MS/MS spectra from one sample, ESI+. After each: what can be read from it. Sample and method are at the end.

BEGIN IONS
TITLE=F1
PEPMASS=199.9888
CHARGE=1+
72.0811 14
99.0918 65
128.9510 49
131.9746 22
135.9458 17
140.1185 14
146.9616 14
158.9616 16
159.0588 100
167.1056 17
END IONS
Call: Reads as inorganic or metal-containing ion. A better scan would help confirm this. tR 1.9 min.

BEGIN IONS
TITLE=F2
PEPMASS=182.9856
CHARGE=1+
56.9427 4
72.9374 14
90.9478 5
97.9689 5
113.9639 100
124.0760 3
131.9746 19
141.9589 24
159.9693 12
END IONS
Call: Reads as inorganic or metal-containing ion. tR 1.9 min.

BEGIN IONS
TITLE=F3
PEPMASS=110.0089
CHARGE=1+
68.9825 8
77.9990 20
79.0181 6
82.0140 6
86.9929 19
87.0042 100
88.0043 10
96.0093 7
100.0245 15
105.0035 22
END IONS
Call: Likely magnesium adduct ion: MgC3H4NO2+. tR 2.0 min.

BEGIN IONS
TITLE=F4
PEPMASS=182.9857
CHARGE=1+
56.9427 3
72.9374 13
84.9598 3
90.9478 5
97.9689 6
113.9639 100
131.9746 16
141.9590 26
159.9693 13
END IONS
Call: Reads as inorganic or metal-containing ion. tR 2.1 min.

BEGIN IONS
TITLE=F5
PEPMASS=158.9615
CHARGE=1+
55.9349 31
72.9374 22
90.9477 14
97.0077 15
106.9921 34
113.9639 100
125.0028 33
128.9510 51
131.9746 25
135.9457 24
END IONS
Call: Reads as inorganic or metal-containing ion. tR 2.1 min.

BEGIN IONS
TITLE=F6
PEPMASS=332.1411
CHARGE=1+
70.0655 9 C4H8N+
84.0810 5 C5H10N+
86.0965 9 C5H12N+
158.0969 11
173.1286 10
187.1445 16
245.1083 11
288.1500 17
296.1241 6
332.1407 100 C17H19FN3O3+ precursor
END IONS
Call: C17H19FN3O3+; most likely C17H18FN3O3 as [M+H]+. No structure assigned. tR 2.1 min.

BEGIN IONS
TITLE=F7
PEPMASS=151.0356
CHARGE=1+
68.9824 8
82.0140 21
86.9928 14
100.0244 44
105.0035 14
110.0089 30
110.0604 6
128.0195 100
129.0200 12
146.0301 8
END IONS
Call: Likely magnesium adduct ion: MgC5H7N2O2+. tR 2.2 min.

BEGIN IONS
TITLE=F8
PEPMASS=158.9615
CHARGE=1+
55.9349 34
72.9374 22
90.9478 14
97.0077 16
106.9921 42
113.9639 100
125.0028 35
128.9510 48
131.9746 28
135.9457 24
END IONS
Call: Reads as inorganic or metal-containing ion. tR 2.3 min.

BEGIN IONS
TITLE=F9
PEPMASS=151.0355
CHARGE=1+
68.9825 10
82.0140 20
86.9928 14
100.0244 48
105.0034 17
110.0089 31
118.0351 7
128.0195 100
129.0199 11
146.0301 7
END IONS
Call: Likely magnesium adduct ion: MgC5H7N2O2+. tR 2.3 min.

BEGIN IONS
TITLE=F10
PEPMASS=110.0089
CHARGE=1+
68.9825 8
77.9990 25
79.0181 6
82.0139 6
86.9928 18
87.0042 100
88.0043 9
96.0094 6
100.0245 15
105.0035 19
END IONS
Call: Likely magnesium adduct ion: MgC3H4NO2+. tR 2.4 min.

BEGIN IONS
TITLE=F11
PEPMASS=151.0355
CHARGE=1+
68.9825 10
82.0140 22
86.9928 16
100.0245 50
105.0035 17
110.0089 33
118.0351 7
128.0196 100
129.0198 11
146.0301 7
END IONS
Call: Likely magnesium adduct ion: MgC5H7N2O2+. tR 2.5 min.

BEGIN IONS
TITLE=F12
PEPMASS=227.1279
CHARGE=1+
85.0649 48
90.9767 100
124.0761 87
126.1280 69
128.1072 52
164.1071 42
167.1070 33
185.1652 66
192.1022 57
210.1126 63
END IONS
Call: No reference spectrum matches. No confident formula. Mass differences fit C2H4O2 to 167.1070. Small ions: 167.1070 C10H15O2+, 164.1071 C10H14NO+, 85.0649 C5H9O+. tR 2.6 min.

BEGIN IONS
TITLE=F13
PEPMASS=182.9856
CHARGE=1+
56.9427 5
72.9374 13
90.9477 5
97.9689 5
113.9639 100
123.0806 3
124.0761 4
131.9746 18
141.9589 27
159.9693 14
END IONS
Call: Reads as inorganic or metal-containing ion. tR 2.6 min.

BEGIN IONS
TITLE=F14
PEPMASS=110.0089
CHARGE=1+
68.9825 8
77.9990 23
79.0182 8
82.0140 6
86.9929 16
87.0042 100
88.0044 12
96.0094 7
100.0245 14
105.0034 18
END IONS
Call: Likely magnesium adduct ion: MgC3H4NO2+. tR 2.6 min.

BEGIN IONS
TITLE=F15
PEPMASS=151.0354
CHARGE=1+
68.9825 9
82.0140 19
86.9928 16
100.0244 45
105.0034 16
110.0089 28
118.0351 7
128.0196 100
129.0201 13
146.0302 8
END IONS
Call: Likely magnesium adduct ion: MgC5H7N2O2+. tR 2.9 min.

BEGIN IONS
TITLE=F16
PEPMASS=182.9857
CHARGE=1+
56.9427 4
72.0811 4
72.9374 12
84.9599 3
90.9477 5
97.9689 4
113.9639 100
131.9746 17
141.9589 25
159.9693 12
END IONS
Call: Reads as inorganic or metal-containing ion. tR 4.1 min.

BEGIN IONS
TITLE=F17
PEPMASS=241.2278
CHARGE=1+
55.0547 3
57.0703 3
61.0401 12
69.0702 8 C5H9+
73.0399 86 C2H5N2O+
83.0857 7 C6H11+
97.1013 8 C7H13+
111.1170 4 C8H15+
198.2220 4 C13H28N+ (loss of HNCO)
241.2276 100 C14H29N2O+ precursor
END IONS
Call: C14H29N2O+; most likely C14H28N2O as [M+H]+. No structure assigned. tR 4.2 min.
Structure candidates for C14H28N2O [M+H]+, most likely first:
4-undecylimidazolidin-2-one, CCCCCCCCCCCC1CNC(=O)N1: 0.08
5,5-dipentyl-1,3-diazinan-2-one, CCCCCC1(CCCCC)CNC(=O)NC1: 0.07
4,5,6-tri(propan-2-yl)-1,3-diazepan-2-one, CC(C)C1CNC(=O)NC(C(C)C)C1C(C)C: 0.04
CCCCCC1(CCCCC)CCNC(=O)N1 (in silico): 0.03
other: 0.78

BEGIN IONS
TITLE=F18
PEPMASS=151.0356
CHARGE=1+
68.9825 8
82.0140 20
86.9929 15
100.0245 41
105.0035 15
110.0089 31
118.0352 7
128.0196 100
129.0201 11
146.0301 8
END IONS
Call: Likely magnesium adduct ion: MgC5H7N2O2+. tR 4.2 min.

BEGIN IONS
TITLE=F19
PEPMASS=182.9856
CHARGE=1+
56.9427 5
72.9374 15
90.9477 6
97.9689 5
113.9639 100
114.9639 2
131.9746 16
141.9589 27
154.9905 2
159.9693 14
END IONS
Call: Reads as inorganic or metal-containing ion. tR 4.3 min.

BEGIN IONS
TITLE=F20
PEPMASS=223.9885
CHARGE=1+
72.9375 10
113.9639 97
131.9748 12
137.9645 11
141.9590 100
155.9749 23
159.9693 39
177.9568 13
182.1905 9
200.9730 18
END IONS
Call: Reads as inorganic or metal-containing ion. tR 4.6 min.

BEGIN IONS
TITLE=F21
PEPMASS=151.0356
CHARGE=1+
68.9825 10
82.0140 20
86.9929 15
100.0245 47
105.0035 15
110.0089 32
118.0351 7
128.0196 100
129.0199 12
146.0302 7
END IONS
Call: Likely magnesium adduct ion: MgC5H7N2O2+. tR 4.6 min.

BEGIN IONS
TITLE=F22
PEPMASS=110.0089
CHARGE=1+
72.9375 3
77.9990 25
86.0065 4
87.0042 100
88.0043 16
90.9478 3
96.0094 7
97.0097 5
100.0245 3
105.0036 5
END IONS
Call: Likely magnesium adduct ion: MgC3H4NO2+. tR 4.7 min.

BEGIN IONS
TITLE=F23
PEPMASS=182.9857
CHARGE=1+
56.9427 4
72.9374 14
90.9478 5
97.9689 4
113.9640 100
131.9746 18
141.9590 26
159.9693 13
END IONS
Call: Reads as inorganic or metal-containing ion. tR 4.7 min.

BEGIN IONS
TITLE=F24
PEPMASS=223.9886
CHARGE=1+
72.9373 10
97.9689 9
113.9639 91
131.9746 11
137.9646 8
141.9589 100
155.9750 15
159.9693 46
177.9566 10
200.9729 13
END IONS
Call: Reads as inorganic or metal-containing ion. tR 4.8 min.

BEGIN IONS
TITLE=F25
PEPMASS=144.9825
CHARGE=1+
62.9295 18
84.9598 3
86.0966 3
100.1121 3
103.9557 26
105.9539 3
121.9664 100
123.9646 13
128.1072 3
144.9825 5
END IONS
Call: Reads as inorganic or metal-containing ion. tR 4.8 min.

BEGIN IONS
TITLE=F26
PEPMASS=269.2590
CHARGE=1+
55.0548 8 C4H7+
57.0704 11 C4H9+
69.0702 17 C5H9+
73.0400 79 C2H5N2O+
81.0701 10 C6H9+
83.0857 13 C6H11+
91.8911 9
97.1014 11 C7H13+
226.2529 25 C15H32N+ (loss of HNCO)
269.2590 100 C16H33N2O+ precursor
END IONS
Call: C16H33N2O+; most likely C16H32N2O as [M+H]+. No structure assigned. tR 4.9 min.

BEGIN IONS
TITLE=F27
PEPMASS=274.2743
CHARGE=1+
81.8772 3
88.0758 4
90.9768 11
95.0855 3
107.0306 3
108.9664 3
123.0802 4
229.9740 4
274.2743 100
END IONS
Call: Ion formula probably C16H36NO2+. tR 4.9 min.

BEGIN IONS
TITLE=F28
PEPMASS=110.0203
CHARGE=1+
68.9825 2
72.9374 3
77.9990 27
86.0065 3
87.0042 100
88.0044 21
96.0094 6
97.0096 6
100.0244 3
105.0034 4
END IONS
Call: Likely magnesium adduct ion: MgC2H4N3O+. tR 5.0 min.

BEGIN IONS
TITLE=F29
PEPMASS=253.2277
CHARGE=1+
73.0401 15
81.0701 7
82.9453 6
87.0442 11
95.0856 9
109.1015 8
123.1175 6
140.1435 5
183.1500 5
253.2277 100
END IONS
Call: Ion formula probably C15H29N2O+. A better scan would help confirm this. tR 5.0 min.

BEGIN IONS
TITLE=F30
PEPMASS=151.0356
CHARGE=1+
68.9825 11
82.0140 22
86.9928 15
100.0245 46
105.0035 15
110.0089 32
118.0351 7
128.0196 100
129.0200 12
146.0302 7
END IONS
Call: Likely magnesium adduct ion: MgC5H7N2O2+. tR 5.0 min.

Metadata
Organism: Homo sapiens
Instrument: Q Exactive
Preparation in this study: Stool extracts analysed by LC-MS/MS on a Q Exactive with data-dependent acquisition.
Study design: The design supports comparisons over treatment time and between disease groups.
This injection: clinical group: Crohn's disease; material: feces; time: week 2
Project: Untargeted Metabolomics Samples UCSD
